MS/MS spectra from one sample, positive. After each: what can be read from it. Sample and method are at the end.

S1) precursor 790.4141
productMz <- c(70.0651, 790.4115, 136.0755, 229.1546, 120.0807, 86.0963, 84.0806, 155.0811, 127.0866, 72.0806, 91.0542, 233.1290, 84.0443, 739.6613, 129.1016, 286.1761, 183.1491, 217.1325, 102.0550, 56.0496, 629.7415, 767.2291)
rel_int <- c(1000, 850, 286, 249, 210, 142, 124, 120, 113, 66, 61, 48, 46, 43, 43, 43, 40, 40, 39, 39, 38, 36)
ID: Tentatively CCC(C)C(NC(=O)C1CCCN1C(=O)CNC(=O)C1CCCN1C(=O)C(Cc1ccccc1)NC(=O)C1CCCN1C(=O)C(N)Cc1ccc(O)cc1)C(=O)O or a related isomer (C41H55N7O9, [M+H]+). A better scan would help confirm this. RT 286 s.
Annotated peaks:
- m/z 790.4115 C41H56N7O9+ (precursor)
- m/z 286.1761 C13H24N3O4+
- m/z 233.1290 C13H17N2O2+
- m/z 229.1546 C11H21N2O3+
- m/z 183.1491 C10H19N2O+
- m/z 155.0811 C7H11N2O2+
- m/z 136.0755 C8H10NO+
- m/z 129.1016 C6H13N2O+
- m/z 127.0866 C6H11N2O+
- m/z 120.0807 C8H10N+
- m/z 91.0542 C7H7+
- m/z 86.0963 C5H12N+
- m/z 84.0806 C5H10N+
- m/z 84.0443 C4H6NO+
- m/z 72.0806 C4H10N+
- m/z 70.0651 C4H8N+
Ranked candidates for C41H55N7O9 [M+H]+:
- 0.58 CCC(C)C(NC(=O)C1CCCN1C(=O)CNC(=O)C1CCCN1C(=O)C(Cc1ccccc1)NC(=O)C1CCCN1C(=O)C(N)Cc1ccc(O)cc1)C(=O)O
- 0.42 none of these

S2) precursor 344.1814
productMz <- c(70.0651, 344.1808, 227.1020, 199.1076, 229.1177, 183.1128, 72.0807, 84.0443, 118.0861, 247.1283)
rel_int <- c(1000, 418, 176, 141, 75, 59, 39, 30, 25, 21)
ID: Tentatively Pro-Glu-Val, CC(C)C(NC(=O)C(CCC(=O)O)NC(=O)C1CCCN1)C(=O)O or a related isomer (C15H25N3O6, [M+H]+). Class: Carboxylic acids and derivatives. RT 290 s.
Annotated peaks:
- m/z 344.1808 C15H26N3O6+ (precursor)
- m/z 229.1177 C10H17N2O4+ (C5H9NO2 lost)
- m/z 227.1020 C10H15N2O4+ (C5H11NO2 lost)
- m/z 199.1076 C9H15N2O3+ (C6H11NO3 lost)
- m/z 183.1128 C9H15N2O2+ (C6H11NO4 lost)
- m/z 70.0651 C4H8N+
Ranked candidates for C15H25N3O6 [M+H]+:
- 0.45 Pro-Glu-Val, CC(C)C(NC(=O)C(CCC(=O)O)NC(=O)C1CCCN1)C(=O)O
- 0.55 none of these

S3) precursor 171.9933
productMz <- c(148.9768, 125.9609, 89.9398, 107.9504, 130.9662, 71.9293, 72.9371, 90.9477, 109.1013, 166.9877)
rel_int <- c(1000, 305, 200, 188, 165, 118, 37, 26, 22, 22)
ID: Likely inorganic or metal-containing ion. RT 286 s.

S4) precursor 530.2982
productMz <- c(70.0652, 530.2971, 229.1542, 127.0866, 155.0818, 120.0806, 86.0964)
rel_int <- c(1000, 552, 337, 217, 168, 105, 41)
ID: Tentatively CCC(C)C(NC(=O)C1CCCN1C(=O)C(Cc1ccccc1)NC(=O)C1CCCN1C(=O)CN)C(=O)O or a related isomer (C27H39N5O6, [M+H]+). Class: Polypeptides. RT 283 s.
Annotated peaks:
- m/z 530.2971 C27H40N5O6+ (precursor)
- m/z 229.1542 C11H21N2O3+
- m/z 155.0818 C7H11N2O2+
- m/z 127.0866 C6H11N2O+
- m/z 120.0806 C8H10N+
- m/z 86.0964 C5H12N+
- m/z 70.0652 C4H8N+
Ranked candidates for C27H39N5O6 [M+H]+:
- 0.26 CC(C)CC(NC(=O)C1CCCN1C(=O)C(Cc1ccccc1)NC(=O)C1CCCN1C(=O)CN)C(=O)O
- 0.21 CCC(C)C(NC(=O)C1CCCN1C(=O)C(Cc1ccccc1)NC(=O)C1CCCN1C(=O)CN)C(=O)O
- 0.53 none of these

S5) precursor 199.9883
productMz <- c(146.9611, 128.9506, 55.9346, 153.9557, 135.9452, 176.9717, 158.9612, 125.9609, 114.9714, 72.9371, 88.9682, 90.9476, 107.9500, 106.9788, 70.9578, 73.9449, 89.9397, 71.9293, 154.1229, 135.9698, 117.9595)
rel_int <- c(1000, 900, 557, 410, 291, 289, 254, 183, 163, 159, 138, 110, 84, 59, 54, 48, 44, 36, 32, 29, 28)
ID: Likely inorganic or metal-containing ion. RT 286 s.

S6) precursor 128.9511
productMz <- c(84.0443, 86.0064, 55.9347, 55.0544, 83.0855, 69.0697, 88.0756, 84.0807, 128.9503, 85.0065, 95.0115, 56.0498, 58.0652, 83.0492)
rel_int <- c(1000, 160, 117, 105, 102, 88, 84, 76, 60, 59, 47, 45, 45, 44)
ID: Tentative composition C2H3Cl2O2+. This spectrum alone may not be enough to confirm it. Some main peaks are unassigned, so the spectrum may be mixed. RT 288 s.

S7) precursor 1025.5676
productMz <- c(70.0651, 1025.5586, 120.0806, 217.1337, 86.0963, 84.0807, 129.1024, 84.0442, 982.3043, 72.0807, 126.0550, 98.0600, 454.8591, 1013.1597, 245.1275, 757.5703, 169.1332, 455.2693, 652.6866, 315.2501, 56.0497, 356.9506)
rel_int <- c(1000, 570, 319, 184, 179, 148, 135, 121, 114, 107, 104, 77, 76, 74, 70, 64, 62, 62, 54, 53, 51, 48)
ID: Low-mass fragments fit 169.1332 C9H17N2O+, 129.1024 C6H13N2O+, 126.0550 C6H8NO2+, 120.0806 C8H10N+, 98.0600 C5H8NO+, 86.0963 C5H12N+, 84.0807 C5H10N+, 84.0442 C4H6NO+, 72.0807 C4H10N+, 70.0651 C4H8N+, 56.0497 C3H6N+. RT 285 s.

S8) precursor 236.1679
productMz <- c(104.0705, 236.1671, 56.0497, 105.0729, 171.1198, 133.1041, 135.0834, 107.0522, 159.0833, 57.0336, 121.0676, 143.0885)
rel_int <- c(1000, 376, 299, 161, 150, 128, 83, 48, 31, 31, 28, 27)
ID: Candidate ion formulas, none certain: C11H26NO2S+ 0.87. Top candidate: [M+H]+ of C11H25NO2S. If C11H26NO2S+: fragments: 171.1198 C10H19S+, 135.0834 C6H15OS+, 133.1041 C7H17S+, 107.0522 C4H11OS+, 104.0705 C4H10NO2+, 56.0497 C3H6N+. RT 289 s.

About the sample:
Organism or sample type: Pseudomonas aeruginosa
Instrument: Q Exactive
Sample metadata: material: culture; extract: ethyl acetate then methanol; medium: Lysogeny Broth (LB); strain: isolate VVP10; health: cystic fibrosis clinical isolate
Study: P aeruginosa specialized metabolome
